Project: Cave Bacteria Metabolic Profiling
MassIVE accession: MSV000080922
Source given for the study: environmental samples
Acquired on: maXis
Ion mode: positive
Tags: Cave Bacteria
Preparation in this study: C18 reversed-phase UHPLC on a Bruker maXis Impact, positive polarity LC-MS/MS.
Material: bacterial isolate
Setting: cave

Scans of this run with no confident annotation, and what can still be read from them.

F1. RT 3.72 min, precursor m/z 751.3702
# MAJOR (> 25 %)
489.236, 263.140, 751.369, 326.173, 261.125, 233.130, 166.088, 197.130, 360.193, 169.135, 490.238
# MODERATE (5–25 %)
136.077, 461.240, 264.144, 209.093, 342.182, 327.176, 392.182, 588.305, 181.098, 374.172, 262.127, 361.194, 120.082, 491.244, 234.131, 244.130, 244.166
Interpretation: [M+H]+ of C38H50N6O10; probably CC(C)C(NC(=O)C1CCCN1C(=O)C(N)Cc1ccc(O)cc1)C(=O)NC(CCC(=O)O)C(=O)N1CCCC1C(=O)NC(Cc1ccccc1)C(=O)O or a near isomer. Class: Carboxylic acids and derivatives. Estimated probability 0.78.
Chance of each structure for C38H50N6O10 [M+H]+: CC(C)C(NC(=O)C1CCCN1C(=O)C(N)Cc1ccc(O)cc1)C(=O)NC(CCC(=O)O)C(=O)N1CCCC1C(=O)NC(Cc1ccccc1)C(=O)O: 0.78; something else: 0.22
Peaks: 120.082 C8H10N+; 136.077 C8H10NO+; 166.088 C9H12NO2+; 169.135 C9H17N2O+; 181.098 C9H13N2O2+; 197.130 C10H17N2O2+; 209.093 C10H13N2O3+; 244.130 C10H18N3O4+; 244.166 C11H22N3O3+; 751.369 C38H51N6O10+ (precursor)

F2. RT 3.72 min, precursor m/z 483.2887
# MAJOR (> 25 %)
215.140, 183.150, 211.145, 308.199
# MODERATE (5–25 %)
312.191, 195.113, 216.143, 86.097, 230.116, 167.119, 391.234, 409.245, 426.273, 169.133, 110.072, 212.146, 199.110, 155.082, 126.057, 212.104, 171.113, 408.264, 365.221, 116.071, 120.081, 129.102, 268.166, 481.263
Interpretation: Fragments with one fitting formula: 126.057 C6H8NO2+, 116.071 C5H10NO2+, 86.097 C5H12N+. Ranked ion formulas (unconfirmed): C25H43N2O5S+ (score 0.11, explains 100%). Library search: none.

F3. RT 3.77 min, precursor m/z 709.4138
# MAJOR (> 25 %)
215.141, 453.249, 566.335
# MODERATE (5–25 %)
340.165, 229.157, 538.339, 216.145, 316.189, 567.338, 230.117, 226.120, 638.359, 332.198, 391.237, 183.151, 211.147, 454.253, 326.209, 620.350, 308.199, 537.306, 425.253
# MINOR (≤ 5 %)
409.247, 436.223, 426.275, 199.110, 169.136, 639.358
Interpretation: No confident formula. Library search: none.

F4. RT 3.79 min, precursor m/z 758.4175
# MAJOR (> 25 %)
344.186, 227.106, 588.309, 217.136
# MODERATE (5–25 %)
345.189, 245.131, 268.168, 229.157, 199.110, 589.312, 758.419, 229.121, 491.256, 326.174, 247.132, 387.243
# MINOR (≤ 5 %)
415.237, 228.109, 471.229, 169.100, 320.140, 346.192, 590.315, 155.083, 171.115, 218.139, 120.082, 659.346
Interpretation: Best ion formula, uncertain: C37H56N7O10+. This scan alone may not settle the call. Estimated probability 0.60.
Chance of each structure for C37H55N7O10 [M+H]+: CC(NC(=O)C(N)C(C)C)C(=O)N1CCCC1C(=O)NC(Cc1ccccc1)C(=O)N1CCCC1C(=O)NC(CCC(=O)O)C(=O)NC(C(=O)O)C(C)C (in silico): 0.12; something else: 0.88
Peaks: 217.136 C13H17N2O+

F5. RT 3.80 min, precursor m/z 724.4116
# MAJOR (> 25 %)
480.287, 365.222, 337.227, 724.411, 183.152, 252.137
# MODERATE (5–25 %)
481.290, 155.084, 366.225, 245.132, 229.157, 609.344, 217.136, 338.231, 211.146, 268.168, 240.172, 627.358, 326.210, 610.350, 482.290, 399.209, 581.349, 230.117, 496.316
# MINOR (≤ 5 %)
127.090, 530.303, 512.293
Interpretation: Best ion formula, uncertain: C37H54N7O8+. This scan alone may not settle the call. Estimated probability 0.51.
Peaks: 155.084 C12H11+; 217.136 C13H17N2O+; 724.411 C37H54N7O8+ (precursor)

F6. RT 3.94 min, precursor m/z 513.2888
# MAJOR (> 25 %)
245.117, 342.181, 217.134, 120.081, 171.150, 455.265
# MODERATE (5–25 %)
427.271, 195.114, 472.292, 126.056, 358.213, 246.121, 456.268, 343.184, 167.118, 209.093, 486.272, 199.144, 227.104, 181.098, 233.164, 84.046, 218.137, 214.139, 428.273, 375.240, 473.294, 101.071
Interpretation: Fragments with one fitting formula: 101.071 C4H9N2O+, 84.046 C4H6NO+. No confident formula. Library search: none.

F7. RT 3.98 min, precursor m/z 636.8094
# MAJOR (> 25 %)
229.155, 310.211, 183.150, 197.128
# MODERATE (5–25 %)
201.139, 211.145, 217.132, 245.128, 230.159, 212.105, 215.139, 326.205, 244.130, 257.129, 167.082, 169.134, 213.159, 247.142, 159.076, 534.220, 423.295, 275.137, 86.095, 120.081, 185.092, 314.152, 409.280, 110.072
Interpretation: Fragments with one fitting formula: 86.095 C5H12N+. No confident formula. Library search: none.

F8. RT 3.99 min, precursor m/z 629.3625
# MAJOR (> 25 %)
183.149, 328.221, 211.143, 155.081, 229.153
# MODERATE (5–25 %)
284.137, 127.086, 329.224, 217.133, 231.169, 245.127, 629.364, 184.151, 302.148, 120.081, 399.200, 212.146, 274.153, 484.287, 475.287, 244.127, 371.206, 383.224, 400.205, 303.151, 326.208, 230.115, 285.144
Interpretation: Tentatively CCC(C)C(NC(=O)C1CCCN1C(=O)C(Cc1ccccc1)NC(=O)C1CCCN1C(=O)CN)C(=O)NC(C(=O)O)C(C)C or a related isomer (C32H48N6O7, [M+H]+). Class: Polypeptides. Estimated probability 0.52.
Chance of each structure for C32H48N6O7 [M+H]+: CCC(C)C(NC(=O)C1CCCN1C(=O)C(Cc1ccccc1)NC(=O)C1CCCN1C(=O)CN)C(=O)NC(C(=O)O)C(C)C: 0.42; CC(C)CC(NC(=O)C1CCCN1C(=O)C(Cc1ccccc1)NC(=O)C1CCCN1C(=O)CN)C(=O)NC(C(=O)O)C(C)C (in silico): 0.07; something else: 0.51
Peaks: 120.081 C8H10N+; 127.086 C6H11N2O+; 155.081 C7H11N2O2+; 183.149 C10H19N2O+; 211.143 C11H19N2O2+; 217.133 C13H17N2O+; 229.153 C11H21N2O3+; 231.169 C11H23N2O3+; 400.205 C18H30N3O7+; 484.287 C26H38N5O4+; 629.364 C32H49N6O7+ (precursor)

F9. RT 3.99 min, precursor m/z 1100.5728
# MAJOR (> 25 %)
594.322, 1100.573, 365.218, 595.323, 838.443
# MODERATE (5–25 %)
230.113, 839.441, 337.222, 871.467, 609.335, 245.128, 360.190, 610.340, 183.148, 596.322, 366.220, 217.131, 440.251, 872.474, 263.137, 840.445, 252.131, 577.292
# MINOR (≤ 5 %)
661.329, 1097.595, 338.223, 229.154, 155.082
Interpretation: The ion is C55H78N11O13+. Class: Carboxylic acids and derivatives. Estimated probability 0.98.
Peaks: 183.148 C10H19N2O+; 217.131 C8H17N4O3+; 1100.573 C55H78N11O13+ (precursor)

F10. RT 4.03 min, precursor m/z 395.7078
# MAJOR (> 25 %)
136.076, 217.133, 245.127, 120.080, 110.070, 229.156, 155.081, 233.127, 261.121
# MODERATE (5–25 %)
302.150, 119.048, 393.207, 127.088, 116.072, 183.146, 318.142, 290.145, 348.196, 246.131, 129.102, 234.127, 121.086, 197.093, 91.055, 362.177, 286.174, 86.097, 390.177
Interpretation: Fragments with one fitting formula: 116.072 C5H10NO2+, 86.097 C5H12N+. No confident formula. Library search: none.

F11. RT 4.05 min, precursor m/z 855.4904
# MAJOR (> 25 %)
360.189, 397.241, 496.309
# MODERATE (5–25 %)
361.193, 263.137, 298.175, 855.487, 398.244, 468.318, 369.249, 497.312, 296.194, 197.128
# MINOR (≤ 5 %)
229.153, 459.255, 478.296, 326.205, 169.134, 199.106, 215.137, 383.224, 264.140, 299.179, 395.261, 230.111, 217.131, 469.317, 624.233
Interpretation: Tentatively CC(C)C(NC(=O)C(NC(=O)C1CCCN1C(=O)C(N)C(C)O)C(C)C)C(=O)NC(C(=O)N1CCCC1C(=O)N1CCCC1C(=O)NC(Cc1ccccc1)C(=O)O)C(C)C or a related isomer (C43H66N8O10, [M+H]+). Class: Polypeptides. Estimated probability 0.59.
Chance of each structure for C43H66N8O10 [M+H]+: CC(C)C(NC(=O)C(NC(=O)C1CCCN1C(=O)C(N)C(C)O)C(C)C)C(=O)NC(C(=O)N1CCCC1C(=O)N1CCCC1C(=O)NC(Cc1ccccc1)C(=O)O)C(C)C: 0.59; something else: 0.41
Peaks: 169.134 C9H17N2O+

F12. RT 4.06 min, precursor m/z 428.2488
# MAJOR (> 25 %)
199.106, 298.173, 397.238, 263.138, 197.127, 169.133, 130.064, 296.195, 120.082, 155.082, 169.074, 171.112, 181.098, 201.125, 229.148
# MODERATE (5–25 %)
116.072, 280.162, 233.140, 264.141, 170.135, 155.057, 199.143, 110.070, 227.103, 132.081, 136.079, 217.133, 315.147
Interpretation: Best ion formula, uncertain: C19H34N5O6+. The call may need more than this one scan. Estimated probability 0.56.
Peaks: 110.070 C5H8N3+; 116.072 C5H10NO2+; 120.082 C8H10N+; 130.064 C9H8N+; 132.081 C9H10N+; 155.082 C7H11N2O2+; 169.133 C9H17N2O+; 181.098 C9H13N2O2+; 201.125 C9H17N2O3+; 217.133 C13H17N2O+; 227.103 C10H15N2O4+; 280.162 C9H22N5O5+; 315.147 C16H19N4O3+

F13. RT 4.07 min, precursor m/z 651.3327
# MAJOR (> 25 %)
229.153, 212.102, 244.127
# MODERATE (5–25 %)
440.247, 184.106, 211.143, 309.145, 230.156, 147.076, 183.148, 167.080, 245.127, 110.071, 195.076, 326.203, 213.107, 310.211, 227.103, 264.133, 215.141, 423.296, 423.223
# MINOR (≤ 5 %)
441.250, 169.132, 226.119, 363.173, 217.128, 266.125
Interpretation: Ion C30H47N6O10+, likely [M+H]+ of C30H46N6O10; structure open. This scan alone may not settle the call. Estimated probability 0.81.
Peaks: 110.071 C5H8N3+; 147.076 C5H11N2O3+; 183.148 C10H19N2O+; 195.076 C9H11N2O3+; 211.143 C11H19N2O2+; 226.119 C10H16N3O3+; 229.153 C11H21N2O3+; 326.203 C11H28N5O6+

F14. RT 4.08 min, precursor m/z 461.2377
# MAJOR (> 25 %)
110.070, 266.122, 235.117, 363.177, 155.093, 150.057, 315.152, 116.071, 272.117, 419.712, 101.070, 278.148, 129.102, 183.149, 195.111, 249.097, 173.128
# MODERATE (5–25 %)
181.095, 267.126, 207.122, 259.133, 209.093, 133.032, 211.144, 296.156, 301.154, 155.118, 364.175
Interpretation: Fragments with one fitting formula: 116.071 C5H10NO2+, 101.070 C4H9N2O+. No confident formula. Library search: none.

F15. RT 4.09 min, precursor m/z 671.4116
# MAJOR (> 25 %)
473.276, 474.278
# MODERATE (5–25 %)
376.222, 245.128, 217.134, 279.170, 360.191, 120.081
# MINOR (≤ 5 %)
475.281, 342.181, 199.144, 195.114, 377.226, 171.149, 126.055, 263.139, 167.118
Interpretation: Tentatively CC(C)CC(NC(=O)C(Cc1ccccc1)NC(=O)C1CCCN1C(=O)C1CCCN1C(=O)C(NC(=O)C(N)C(C)C)C(C)C)C(=O)O or a related isomer (C35H54N6O7, [M+H]+). Class: Polypeptides. Estimated probability 0.58.
Chance of each structure for C35H54N6O7 [M+H]+: CC(C)CC(NC(=O)C(Cc1ccccc1)NC(=O)C1CCCN1C(=O)C1CCCN1C(=O)C(NC(=O)C(N)C(C)C)C(C)C)C(=O)O: 0.58; CCC(C)C(NC(=O)C(Cc1ccccc1)NC(=O)C1CCCN1C(=O)C1CCCN1C(=O)C(NC(=O)C(N)C(C)C)C(C)C)C(=O)O (in silico): 0.05; something else: 0.37
Peaks: 120.081 C8H10N+; 217.134 C13H17N2O+; 245.128 C14H17N2O2+; 279.170 C15H23N2O3+
